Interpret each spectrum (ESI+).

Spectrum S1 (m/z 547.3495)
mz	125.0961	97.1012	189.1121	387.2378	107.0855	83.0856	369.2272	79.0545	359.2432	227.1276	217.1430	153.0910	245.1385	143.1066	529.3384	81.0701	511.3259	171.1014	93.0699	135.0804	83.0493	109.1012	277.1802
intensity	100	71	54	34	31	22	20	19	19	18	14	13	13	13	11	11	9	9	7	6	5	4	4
annotation	C8H13O+	C7H13+	C9H17O4+	C20H35O7+ (C8H16O3 lost)	C8H11+	C6H11+	C20H33O6+ (C8H18O4 lost)	C6H7+	C19H35O6+ (C9H16O4 lost)	C12H19O4+	C11H21O4+	C9H13O2+	C12H21O5+	C8H15O2+	C28H49O9+ (H2O lost)	C6H9+	C28H47O8+ (2 H2O lost)	C9H15O3+	C7H9+	C9H11O+	C5H7O+	C8H13+	C17H25O3+
Interpretation: Ion C28H51O10+, likely [M+H]+ of C28H50O10; structure open. Eluted at 5.0 min.

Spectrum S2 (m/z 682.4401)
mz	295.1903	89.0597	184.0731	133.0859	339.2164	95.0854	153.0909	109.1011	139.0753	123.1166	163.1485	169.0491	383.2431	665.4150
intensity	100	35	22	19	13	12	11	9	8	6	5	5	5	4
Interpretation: By mass alone: 163.1485 C12H19+, 139.0753 C8H11O2+, 133.0859 C6H13O3+, 123.1166 C9H15+, 109.1011 C8H13+, 95.0854 C7H11+, 89.0597 C4H9O2+. Often a marker: 133.0859 (polyethylene glycol unit), 89.0597 (polyethylene glycol unit); isomers are possible. Eluted at 5.0 min.

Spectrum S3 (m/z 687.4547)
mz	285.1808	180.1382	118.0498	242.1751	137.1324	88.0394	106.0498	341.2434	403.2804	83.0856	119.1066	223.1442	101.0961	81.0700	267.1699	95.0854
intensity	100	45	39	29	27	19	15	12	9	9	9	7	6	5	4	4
annotation	C14H25N2O4+	C11H18NO+	C4H8NO3+	C13H24NO3+	C10H17+	C3H6NO2+	C3H8NO3+	C18H33N2O4+	C20H39N2O6+	C6H11+	C6H15O2+	C12H19N2O2+	C6H13O+	C6H9+	C14H23N2O3+	C7H11+
Interpretation: Ion C34H63N4O10+, likely [M+H]+ of C34H62N4O10; structure open. Likely class: Carboxylic acids and derivatives. Eluted at 5.0 min.
Possible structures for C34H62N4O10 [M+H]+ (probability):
  CC1(C)CC(NC(=O)OCCCCCCOC(=O)NC2CC(C)(C)CC(C)(CNC(=O)OCCO)C2)CC(C)(CNC(=O)OCCO)C1 (in silico) (15%)
  CC1(C)CC(NC(=O)OCCO)CC(C)(CNC(=O)OCCCCCCOC(=O)NCC2(C)CC(NC(=O)OCCO)CC(C)(C)C2)C1 (in silico) (3%)
  other (82%)

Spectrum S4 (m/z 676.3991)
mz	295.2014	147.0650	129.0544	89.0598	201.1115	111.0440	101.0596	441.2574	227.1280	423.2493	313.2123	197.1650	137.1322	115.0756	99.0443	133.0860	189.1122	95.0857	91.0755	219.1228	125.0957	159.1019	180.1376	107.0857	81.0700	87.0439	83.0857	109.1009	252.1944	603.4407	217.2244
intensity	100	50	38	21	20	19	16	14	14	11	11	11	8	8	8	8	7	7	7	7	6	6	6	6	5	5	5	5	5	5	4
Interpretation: By mass alone: 159.1019 C8H15O3+, 147.0650 C6H11O4+, 137.1322 C10H17+, 133.0860 C6H13O3+, 129.0544 C6H9O3+, 125.0957 C8H13O+, 115.0756 C6H11O2+, 111.0440 C6H7O2+, 107.0857 C8H11+, 101.0596 C5H9O2+, 99.0443 C5H7O2+, 95.0857 C7H11+, 91.0755 C4H11O2+, 89.0598 C4H9O2+, 87.0439 C4H7O2+, 83.0857 C6H11+, 81.0700 C6H9+. Often a marker: 89.0598 (polyethylene glycol unit); isomers are possible. Eluted at 4.9 min.

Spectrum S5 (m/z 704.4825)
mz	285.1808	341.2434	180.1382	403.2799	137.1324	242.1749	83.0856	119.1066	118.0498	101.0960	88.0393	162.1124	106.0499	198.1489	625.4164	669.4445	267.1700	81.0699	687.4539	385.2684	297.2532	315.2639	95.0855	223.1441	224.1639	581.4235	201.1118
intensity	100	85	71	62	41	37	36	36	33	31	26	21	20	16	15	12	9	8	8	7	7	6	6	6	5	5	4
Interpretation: Mass differences fit H2O + NH3 to 669.4445. Candidate ion formulas, none certain: C37H67N3NaO8+, score 0.71; C39H66N3O8+, score 0.27. Top candidate: [M+Na]+ of C37H67N3O8. Under C37H67N3NaO8+: fragment formulas: 687.4539 C37H64N2NaO8+, 403.2799 C20H39N2O6+, 341.2434 C18H33N2O4+, 315.2639 C17H35N2O3+, 297.2532 C17H33N2O2+, 285.1808 C14H25N2O4+, 267.1700 C14H23N2O3+, 242.1749 C13H24NO3+, 224.1639 C13H22NO2+, 223.1441 C12H19N2O2+, 201.1118 C10H17O4+, 198.1489 C11H20NO2+, 180.1382 C11H18NO+, 162.1124 C7H16NO3+, 137.1324 C10H17+, 119.1066 C6H15O2+, 118.0498 C4H8NO3+, 106.0499 C3H8NO3+, 101.0960 C6H13O+, 95.0855 C7H11+, 88.0393 C3H6NO2+, 83.0856 C6H11+, 81.0699 C6H9+. Eluted at 5.0 min.

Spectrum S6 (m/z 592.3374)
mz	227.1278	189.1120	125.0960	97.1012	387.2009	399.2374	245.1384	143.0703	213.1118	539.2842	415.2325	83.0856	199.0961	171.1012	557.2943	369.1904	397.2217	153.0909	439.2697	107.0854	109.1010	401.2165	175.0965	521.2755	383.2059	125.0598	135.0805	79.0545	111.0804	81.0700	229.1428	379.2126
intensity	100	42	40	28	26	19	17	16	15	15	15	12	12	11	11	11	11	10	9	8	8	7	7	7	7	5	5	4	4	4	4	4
annotation	C12H19O4+	C9H17O4+	C8H13O+	C7H13+	-	C19H33N3O6+•	C12H21O5+	C7H11O3+	C11H17O4+	-	-	C6H11+	C10H15O4+	C9H15O3+	-	C17H27N3O6+•	C19H31N3O6+•	C9H13O2+	-	C8H11+	C8H13+	-	C8H15O4+	-	-	C7H9O2+	C9H11O+	C6H7+	C7H11O+	C6H9+	C12H21O4+	C21H31O6+
Interpretation: Best ion formula, uncertain: C34H46N3O6+. This ion alone may not settle the call. Eluted at 4.9 min.

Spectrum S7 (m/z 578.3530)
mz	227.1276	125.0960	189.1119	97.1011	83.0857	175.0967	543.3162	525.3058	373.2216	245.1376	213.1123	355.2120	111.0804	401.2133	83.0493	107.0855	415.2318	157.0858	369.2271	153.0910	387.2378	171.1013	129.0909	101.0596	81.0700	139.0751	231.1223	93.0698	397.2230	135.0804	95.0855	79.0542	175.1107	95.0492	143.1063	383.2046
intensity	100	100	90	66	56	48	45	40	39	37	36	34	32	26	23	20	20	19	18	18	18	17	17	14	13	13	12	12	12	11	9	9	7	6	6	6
annotation	C12H19O4+	C8H13O+	C9H17O4+	C7H13+	C6H11+	C8H15O4+	C28H47O10+ (H2O + NH3 lost)	C28H45O9+ (2 H2O + NH3 lost)	C19H33O7+	C12H21O5+	C11H17O4+	C19H31O6+	C7H11O+	-	C5H7O+	C8H11+	C21H35O8+ (C7H17NO3 lost)	C8H13O3+	C20H33O6+	C9H13O2+	C20H35O7+ (C8H17NO4 lost)	C9H15O3+	C7H13O2+	C5H9O2+	C6H9+	C8H11O2+	C11H19O5+	C7H9+	-	C9H11O+	C7H11+	C6H7+	-	C6H7O+	C8H15O2+	-
Interpretation: Best ion formula, uncertain: C28H52NO11+. Eluted at 5.0 min.

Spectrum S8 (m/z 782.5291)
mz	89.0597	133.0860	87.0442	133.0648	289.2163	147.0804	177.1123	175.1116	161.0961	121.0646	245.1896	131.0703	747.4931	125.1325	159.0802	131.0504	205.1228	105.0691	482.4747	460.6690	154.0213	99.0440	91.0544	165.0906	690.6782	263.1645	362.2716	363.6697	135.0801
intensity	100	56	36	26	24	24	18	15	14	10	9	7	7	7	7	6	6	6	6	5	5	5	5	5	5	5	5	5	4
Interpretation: By mass alone: 133.0860 C6H13O3+, 131.0703 C6H11O3+, 125.1325 C9H17+, 121.0646 C8H9O+, 99.0440 C5H7O2+, 89.0597 C4H9O2+, 87.0442 C4H7O2+. Often a marker: 133.0860 (polyethylene glycol unit), 89.0597 (polyethylene glycol unit); isomers are possible. Eluted at 4.9 min.

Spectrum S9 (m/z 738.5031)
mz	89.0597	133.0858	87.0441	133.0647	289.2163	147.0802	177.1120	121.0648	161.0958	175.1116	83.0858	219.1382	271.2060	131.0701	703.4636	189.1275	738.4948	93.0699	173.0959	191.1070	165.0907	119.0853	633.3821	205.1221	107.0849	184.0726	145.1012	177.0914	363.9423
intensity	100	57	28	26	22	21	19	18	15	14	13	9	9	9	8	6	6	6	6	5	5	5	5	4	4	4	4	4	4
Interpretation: By mass alone: 133.0858 C6H13O3+, 131.0701 C6H11O3+, 121.0648 C8H9O+, 119.0853 C9H11+, 93.0699 C7H9+, 89.0597 C4H9O2+, 87.0441 C4H7O2+, 83.0858 C6H11+. Often a marker: 133.0858 (polyethylene glycol unit), 89.0597 (polyethylene glycol unit); isomers are possible. Eluted at 4.9 min.

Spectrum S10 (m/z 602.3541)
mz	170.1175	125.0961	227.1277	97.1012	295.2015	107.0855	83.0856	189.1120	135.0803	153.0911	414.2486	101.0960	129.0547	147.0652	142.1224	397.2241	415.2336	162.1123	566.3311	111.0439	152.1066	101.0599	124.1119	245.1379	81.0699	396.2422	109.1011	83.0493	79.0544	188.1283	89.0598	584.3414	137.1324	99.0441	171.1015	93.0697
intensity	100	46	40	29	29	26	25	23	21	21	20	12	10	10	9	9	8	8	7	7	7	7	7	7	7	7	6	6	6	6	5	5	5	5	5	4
annotation	C9H16NO2+	C8H13O+	C12H19O4+	C7H13+	-	C8H11+	C6H11+	C9H17O4+	C9H11O+	C9H13O2+	C21H36NO7+ (C9H16O4 lost)	C6H13O+	C6H9O3+	C6H11O4+	C8H16NO+	-	C21H35O8+ (C9H17NO3 lost)	C7H16NO3+	C30H48NO9+ (2 H2O lost)	C6H7O2+	C9H14NO+	C5H9O2+	C8H14N+	C12H21O5+	C6H9+	-	C8H13+	C5H7O+	C6H7+	C9H18NO3+	C4H9O2+	C30H50NO10+ (H2O lost)	C10H17+	C5H7O2+	C9H15O3+	C7H9+
Interpretation: Best ion formula, uncertain: C30H52NO11+. Eluted at 4.9 min.

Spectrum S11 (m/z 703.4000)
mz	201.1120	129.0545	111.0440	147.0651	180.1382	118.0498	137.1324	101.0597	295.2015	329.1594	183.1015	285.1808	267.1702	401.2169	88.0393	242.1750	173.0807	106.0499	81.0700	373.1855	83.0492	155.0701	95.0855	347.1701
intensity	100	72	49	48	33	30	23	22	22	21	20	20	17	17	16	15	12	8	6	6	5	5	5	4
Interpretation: By mass alone: 173.0807 C8H13O4+, 147.0651 C6H11O4+, 137.1324 C10H17+, 129.0545 C6H9O3+, 118.0498 C4H8NO3+, 111.0440 C6H7O2+, 106.0499 C3H8NO3+, 101.0597 C5H9O2+, 88.0393 C3H6NO2+, 81.0700 C6H9+. Candidate ion formulas, none certain: C34H59N2O13+, score 0.31. Eluted at 5.0 min.

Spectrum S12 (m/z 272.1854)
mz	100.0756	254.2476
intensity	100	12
annotation	C5H10NO+ (C9H16O3 lost)	-
Interpretation: Best ion formula, uncertain: C14H26NO4+. Eluted at 5.0 min.

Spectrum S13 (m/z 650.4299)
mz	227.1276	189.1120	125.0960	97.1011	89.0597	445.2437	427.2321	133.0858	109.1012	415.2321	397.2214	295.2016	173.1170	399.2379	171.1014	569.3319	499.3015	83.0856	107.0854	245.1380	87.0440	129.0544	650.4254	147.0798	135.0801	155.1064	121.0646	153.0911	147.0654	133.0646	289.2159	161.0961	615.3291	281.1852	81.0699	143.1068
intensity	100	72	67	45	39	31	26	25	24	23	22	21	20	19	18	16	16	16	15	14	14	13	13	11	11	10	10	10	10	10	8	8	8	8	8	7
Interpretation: By mass alone: 173.1170 C9H17O3+, 171.1014 C9H15O3+, 155.1064 C9H15O2+, 153.0911 C9H13O2+, 147.0654 C6H11O4+, 143.1068 C8H15O2+, 135.0801 C9H11O+, 133.0858 C6H13O3+, 129.0544 C6H9O3+, 125.0960 C8H13O+, 121.0646 C8H9O+, 109.1012 C8H13+, 107.0854 C8H11+, 97.1011 C7H13+, 89.0597 C4H9O2+, 87.0440 C4H7O2+, 83.0856 C6H11+, 81.0699 C6H9+. Often a marker: 133.0858 (polyethylene glycol unit), 89.0597 (polyethylene glycol unit); isomers are possible. Eluted at 5.0 min.

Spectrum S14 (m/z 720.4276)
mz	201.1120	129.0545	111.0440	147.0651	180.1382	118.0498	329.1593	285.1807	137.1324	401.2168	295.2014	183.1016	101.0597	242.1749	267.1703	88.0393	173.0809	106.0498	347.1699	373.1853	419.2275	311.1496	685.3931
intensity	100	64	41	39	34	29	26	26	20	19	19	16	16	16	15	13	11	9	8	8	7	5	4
annotation	C10H17O4+	C6H9O3+	C6H7O2+	C6H11O4+	C11H18NO+	C4H8NO3+	C16H25O7+	C14H25N2O4+	C10H17+	C20H33O8+	C16H27N2O3+	C10H15O3+	C5H9O2+	C13H24NO3+	C14H23N2O3+	C3H6NO2+	C8H13O4+	C3H8NO3+	C16H27O8+	C18H29O8+	C20H35O9+	C16H23O6+	-
Interpretation: Best ion formula, uncertain: C34H62N3O13+. Eluted at 5.0 min.

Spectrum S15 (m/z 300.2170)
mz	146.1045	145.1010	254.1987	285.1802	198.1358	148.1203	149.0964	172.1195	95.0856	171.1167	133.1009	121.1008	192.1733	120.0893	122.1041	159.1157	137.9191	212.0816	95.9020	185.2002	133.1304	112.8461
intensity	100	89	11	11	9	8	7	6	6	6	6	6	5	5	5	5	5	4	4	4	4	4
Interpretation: Best ion formula, uncertain: C16H30NO4+. This ion alone may not settle the call. Eluted at 4.9 min.

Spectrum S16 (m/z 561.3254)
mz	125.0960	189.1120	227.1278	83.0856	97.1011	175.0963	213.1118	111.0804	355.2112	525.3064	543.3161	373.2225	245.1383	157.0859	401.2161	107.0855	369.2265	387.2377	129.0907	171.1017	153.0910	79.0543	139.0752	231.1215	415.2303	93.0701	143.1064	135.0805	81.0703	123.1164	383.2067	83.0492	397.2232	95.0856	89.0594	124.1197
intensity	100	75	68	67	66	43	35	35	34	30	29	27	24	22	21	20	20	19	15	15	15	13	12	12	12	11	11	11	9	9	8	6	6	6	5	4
annotation	C8H13O+	C9H17O4+	C12H19O4+	C6H11+	C7H13+	C8H15O4+	C11H17O4+	C7H11O+	C19H31O6+	C28H45O9+ (2 H2O lost)	C28H47O10+ (H2O lost)	C19H33O7+ (C9H16O4 lost)	C12H21O5+	C8H13O3+	C20H33O8+ (C8H16O3 lost)	C8H11+	C20H33O6+ (C8H16O5 lost)	C20H35O7+ (C8H14O4 lost)	C7H13O2+	C9H15O3+	C9H13O2+	C6H7+	C8H11O2+	-	-	C7H9+	C8H15O2+	C9H11O+	C6H9+	C9H15+	C20H31O7+ (C8H18O4 lost)	C5H7O+	C21H33O7+ (C7H16O4 lost)	C7H11+	C4H9O2+	-
Interpretation: Best ion formula, uncertain: C28H49O11+. Eluted at 4.9 min.

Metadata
Study organism: Homo sapiens
Instrument: Q Exactive
Study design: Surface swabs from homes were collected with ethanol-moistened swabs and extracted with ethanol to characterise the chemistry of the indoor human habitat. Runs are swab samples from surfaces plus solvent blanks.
Setting: house
Material: surface swab
Extract: ethanol
Dataset: Homechem LCMS data
